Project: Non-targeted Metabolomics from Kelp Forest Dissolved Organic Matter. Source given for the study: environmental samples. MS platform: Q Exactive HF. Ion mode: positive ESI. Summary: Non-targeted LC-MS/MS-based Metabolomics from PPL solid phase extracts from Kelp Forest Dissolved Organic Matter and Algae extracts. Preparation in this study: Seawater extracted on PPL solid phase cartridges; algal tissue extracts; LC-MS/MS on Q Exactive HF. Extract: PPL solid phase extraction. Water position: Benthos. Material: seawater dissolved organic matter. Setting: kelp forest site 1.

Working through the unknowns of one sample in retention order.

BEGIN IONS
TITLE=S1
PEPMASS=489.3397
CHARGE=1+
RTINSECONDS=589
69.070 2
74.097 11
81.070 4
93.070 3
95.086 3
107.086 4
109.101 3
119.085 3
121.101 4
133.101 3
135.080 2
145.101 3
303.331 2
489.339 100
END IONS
The ion is C24H50NaO8+. Likely class: Organooxygen compounds. This ion alone may not settle the call.

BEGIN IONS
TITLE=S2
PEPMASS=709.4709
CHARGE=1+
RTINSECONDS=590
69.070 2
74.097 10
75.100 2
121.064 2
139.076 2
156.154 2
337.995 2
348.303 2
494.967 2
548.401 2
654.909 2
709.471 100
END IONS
The ion is C34H70NaO13+. This ion alone may not settle the call.

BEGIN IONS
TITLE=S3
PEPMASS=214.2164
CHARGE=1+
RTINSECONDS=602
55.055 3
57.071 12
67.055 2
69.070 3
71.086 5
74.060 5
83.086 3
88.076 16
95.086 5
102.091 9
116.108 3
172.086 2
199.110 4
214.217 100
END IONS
Assigned ions: 88.076 C4H10NO+, 57.071 C4H9+. Tentatively Tridecanamide, CCCCCCCCCCCCC(N)=O or a related isomer (C13H27NO, [M+H]+).
Structure candidates for C13H27NO [M+H]+, most likely first: Tridecanamide, CCCCCCCCCCCCC(N)=O (0.66); not listed (0.34)

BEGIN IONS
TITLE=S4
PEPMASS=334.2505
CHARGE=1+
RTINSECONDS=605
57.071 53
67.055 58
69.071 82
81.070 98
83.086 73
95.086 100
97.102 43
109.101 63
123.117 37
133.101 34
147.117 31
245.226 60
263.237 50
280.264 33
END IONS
Small ions: 95.086 C7H11+, 81.070 C6H9+, 69.071 C5H9+.

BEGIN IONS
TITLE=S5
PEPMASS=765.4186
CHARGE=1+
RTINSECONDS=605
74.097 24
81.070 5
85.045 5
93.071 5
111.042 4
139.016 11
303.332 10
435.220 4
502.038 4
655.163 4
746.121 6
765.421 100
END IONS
Small ions: 81.070 C6H9+, 74.097 C4H12N+.

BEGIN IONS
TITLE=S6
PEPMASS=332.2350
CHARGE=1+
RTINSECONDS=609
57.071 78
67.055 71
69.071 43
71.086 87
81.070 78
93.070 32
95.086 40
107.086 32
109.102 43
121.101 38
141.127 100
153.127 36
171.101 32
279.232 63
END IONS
Small ions: 141.127 C9H17O+, 81.070 C6H9+, 71.086 C5H11+.

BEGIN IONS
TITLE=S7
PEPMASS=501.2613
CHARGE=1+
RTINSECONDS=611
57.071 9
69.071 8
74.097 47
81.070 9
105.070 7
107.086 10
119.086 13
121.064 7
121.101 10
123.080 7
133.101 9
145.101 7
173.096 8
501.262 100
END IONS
Small ions: 121.101 C9H13+, 119.086 C9H11+, 74.097 C4H12N+.

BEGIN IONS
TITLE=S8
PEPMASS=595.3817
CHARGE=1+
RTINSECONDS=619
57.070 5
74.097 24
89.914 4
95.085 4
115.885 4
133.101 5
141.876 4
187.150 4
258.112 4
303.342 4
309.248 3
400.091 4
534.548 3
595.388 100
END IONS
Small ions: 133.101 C10H13+, 74.097 C4H12N+, 57.070 C4H9+.

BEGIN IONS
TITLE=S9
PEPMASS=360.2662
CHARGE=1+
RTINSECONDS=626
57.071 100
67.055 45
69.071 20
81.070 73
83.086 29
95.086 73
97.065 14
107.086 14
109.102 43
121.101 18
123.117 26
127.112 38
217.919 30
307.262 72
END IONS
Small ions: 109.102 C8H13+, 95.086 C7H11+, 81.070 C6H9+.

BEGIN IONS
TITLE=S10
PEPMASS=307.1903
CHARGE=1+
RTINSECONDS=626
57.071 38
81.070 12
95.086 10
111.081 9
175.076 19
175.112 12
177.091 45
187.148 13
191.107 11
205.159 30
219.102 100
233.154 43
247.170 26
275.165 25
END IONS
Neutral losses: CH4O to 275.165, C2H4O2 to 247.170. C18H27O4+; most likely C18H26O4 as [M+H]+. No structure assigned.

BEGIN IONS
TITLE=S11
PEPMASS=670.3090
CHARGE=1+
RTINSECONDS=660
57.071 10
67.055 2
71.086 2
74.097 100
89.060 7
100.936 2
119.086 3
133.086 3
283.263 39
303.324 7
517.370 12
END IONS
Small ions: 89.060 C4H9O2+, 74.097 C4H12N+.

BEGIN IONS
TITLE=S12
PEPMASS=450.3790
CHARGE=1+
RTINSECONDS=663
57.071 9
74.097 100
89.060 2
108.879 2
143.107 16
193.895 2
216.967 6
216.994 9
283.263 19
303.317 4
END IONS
Main product ions: 143.107 C8H15O2+, 57.071 C4H9+. Ion formula probably C24H52NO6+.

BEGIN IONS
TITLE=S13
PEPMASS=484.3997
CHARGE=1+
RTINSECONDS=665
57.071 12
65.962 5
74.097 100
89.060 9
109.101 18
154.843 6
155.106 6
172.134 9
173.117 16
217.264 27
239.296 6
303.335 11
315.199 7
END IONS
The ion is C28H54NO5+. This scan alone may not settle the call.

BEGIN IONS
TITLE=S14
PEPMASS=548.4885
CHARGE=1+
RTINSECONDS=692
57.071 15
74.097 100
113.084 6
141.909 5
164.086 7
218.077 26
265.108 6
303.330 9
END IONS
Small ions: 74.097 C4H12N+. Ranked ion formulas (unconfirmed): C31H66NO6+ (score 0.37, explains 47%).

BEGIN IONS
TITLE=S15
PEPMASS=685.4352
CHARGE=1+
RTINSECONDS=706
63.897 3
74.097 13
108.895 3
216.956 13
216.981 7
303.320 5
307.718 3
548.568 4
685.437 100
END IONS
Ion formula probably C42H63NaO4P+. This ion alone may not settle the call.

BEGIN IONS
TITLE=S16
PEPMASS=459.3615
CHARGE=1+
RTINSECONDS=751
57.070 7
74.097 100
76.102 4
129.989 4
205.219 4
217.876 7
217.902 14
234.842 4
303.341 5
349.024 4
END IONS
Small ions: 74.097 C4H12N+, 57.070 C4H9+. Ranked ion formulas (unconfirmed): C25H51N2O3S+ (score 0.16, explains 41%).

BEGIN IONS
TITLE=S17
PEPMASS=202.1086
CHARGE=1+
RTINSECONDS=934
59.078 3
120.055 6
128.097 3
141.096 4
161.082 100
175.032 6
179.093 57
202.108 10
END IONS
The ion is C10H12N5+. This scan alone may not settle the call.
